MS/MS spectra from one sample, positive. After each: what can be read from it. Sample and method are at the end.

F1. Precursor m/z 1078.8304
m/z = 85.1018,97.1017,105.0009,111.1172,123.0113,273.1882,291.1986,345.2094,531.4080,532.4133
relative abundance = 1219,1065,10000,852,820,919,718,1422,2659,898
ann = C6H13+,C7H13+,C3H5O2S+,C8H15+,C3H7O3S+,-,-,C21H29O4+,-,-
Assignment: [2M+NH4]+ of C30H58O5S; probably CCCCCCCCCCCCOC(=O)CCSCCC(=O)OCCCCCCC(O)CCCCC or a near isomer. This ion alone may not settle the call. Estimated probability 0.74. It comes off at 399 s.

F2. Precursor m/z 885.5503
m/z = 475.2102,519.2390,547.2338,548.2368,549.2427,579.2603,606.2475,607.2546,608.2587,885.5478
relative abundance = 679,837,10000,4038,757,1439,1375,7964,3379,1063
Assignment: Tentative composition C55H73N4O6+. A better scan would help confirm this. It comes off at 403 s.

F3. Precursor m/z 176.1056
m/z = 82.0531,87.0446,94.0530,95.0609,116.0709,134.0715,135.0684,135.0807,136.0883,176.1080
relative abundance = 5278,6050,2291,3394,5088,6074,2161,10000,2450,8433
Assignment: Tentative composition C11H14NO+. It comes off at 403 s.

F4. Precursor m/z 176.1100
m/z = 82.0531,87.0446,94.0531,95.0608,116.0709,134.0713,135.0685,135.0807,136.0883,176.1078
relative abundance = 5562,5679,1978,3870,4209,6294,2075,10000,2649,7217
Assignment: Tentative composition C11H14NO+. It comes off at 409 s.

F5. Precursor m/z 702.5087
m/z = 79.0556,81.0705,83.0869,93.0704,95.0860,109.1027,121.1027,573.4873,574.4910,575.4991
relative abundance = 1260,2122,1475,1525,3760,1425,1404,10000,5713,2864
ann = C6H7+,C6H9+,C6H11+,C7H9+,C7H11+,C8H13+,C9H13+,-,-,-
Assignment: Tentative composition C38H73NO8P+. Estimated probability 0.68. It comes off at 410 s.

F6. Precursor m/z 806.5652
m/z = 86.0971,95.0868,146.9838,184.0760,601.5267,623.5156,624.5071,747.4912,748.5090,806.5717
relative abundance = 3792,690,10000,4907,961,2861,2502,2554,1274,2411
ann = C5H12N+,C7H11+,-,C12H10NO+,-,C36H73NaO4P+,-,-,-,precursor
Assignment: Tentative composition C44H82NNaO8P+. Class: Glycerophospholipids. Estimated probability 0.75. It comes off at 412 s.

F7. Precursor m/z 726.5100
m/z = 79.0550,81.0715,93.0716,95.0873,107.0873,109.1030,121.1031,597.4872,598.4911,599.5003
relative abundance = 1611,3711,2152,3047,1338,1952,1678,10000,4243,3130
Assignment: Tentative composition C40H73NO8P+. A better scan would help confirm this. It comes off at 412 s.

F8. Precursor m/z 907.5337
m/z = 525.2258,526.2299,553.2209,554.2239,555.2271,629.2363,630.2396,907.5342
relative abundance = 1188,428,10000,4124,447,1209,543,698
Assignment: Tentative composition C55H72N4NaO6+. Estimated probability 0.51. It comes off at 417 s.
Candidates for C55H72N4O6 [M+Na]+, with the chance of each: 13% Pheophytin-b, C=Cc1c(C)c2cc3nc(c4c5[nH]c(cc6nc(cc1[nH]2)C(C=O)=C6CC)c(C)c5C(=O)C4C(=O)OC)C(CCC(=O)OCC=C(C)CCCC(C)CCCC(C)CCCC(C)C)C3C; 87% none of these

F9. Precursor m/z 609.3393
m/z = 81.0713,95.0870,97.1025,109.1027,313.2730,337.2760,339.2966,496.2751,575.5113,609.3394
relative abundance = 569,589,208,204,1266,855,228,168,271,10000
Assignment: Tentative composition C34H50NaO8+. A better scan would help confirm this. It comes off at 417 s.

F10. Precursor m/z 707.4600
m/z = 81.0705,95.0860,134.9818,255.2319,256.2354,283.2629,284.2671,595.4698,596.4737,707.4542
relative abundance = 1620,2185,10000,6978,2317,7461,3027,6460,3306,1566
ann = C6H9+,C7H11+,CH5NaO4P+,-,-,-,-,C37H64NaO4+,-,-
Assignment: Tentative composition C38H69NaO8P+. A better scan would help confirm this. Estimated probability 0.62. It comes off at 419 s.
Candidates for C38H69O8P [M+Na]+, with the chance of each: 12% CCC=CCC=CCC=CCCCCCCCC(=O)OC(COC(=O)CCCCCCCCCCCCCCC)COP(=O)(O)OC; 7% CCC=CCC=CCC=CCCCCCCCCCC(=O)OC(COC(=O)CCCCCCCCCCCCC)COP(=O)(O)OC; 3% CCCCC=CCC=CCCCCCCCC(=O)OC(COC(=O)CCCCCCCC=CCCCCCCC)COP(=O)(O)OC; 78% none of these

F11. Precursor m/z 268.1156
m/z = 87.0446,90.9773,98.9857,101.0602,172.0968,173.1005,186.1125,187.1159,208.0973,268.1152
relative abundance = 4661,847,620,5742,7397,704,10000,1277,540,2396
ann = C4H7O2+,-,-,C5H9O2+,C8H14NO3+ (loss of C3H5NaO2),-,C9H16NO3+ (loss of C2H3NaO2),-,C11H14NO3+ (loss of H5NaO2),precursor
Assignment: Ion C11H19NNaO5+, likely [M+Na]+ of C11H19NO5; structure open. This ion alone may not settle the call. Estimated probability 0.83. It comes off at 421 s.

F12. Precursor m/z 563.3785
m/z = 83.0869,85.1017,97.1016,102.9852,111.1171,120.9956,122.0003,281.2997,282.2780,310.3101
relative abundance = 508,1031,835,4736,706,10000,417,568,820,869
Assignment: Small ions: 111.1171 C8H15+, 97.1016 C7H13+, 85.1017 C6H13+. No formula scored well. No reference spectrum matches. It comes off at 421 s.

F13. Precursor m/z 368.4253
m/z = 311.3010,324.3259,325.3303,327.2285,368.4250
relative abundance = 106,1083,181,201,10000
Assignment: Tentative composition C25H54N+. A better scan would help confirm this. It comes off at 422 s.

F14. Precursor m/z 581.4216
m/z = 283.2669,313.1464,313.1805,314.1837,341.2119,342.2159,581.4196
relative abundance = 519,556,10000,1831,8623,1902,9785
ann = -,C19H21O4+,C20H25O3+,-,C22H29O3+,-,precursor
Assignment: Tentative composition C37H57O5+. A better scan would help confirm this. Estimated probability 0.75. It comes off at 429 s.

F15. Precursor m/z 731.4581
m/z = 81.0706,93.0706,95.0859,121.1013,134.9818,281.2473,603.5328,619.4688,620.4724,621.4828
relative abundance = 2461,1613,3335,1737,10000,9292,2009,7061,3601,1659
ann = C6H9+,C7H9+,C7H11+,C9H13+,CH5NaO4P+,C16H34NaO2+,-,-,-,-
Assignment: Ion C40H69NaO8P+, likely [M+Na]+ of C40H69O8P; structure open. Class: Glycerophospholipids. A better scan would help confirm this. Estimated probability 0.82. It comes off at 429 s.
Candidates for C40H69O8P [M+Na]+, with the chance of each: 30% CCC=CCC=CCC=CCCCCCCCC(=O)OC(COC(=O)CCCCCCCC=CCC=CCCCCC)COP(=O)(O)OC; 9% CCC=CCC=CCC=CCCCCCCCCCC(=O)OC(COC(=O)CCCCCCCC=CCC=CCCC)COP(=O)(O)OC; 4% CCC=CCC=CCC=CCC=CCCCCCCCCC(=O)OC(COC(=O)CCCCCCCC=CCCCC)COP(=O)(O)OC; 4% CCC=CCC=CCC=CCCCCCC(=O)OC(COC(=O)CCCCCCCCCC=CCC=CCCCCC)COP(=O)(O)OC; 53% none of these

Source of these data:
Instrument: Q-Exactive
Method: Q-Exactive LC-MS/MS
Run type: blank
Title: 3D-Maize I
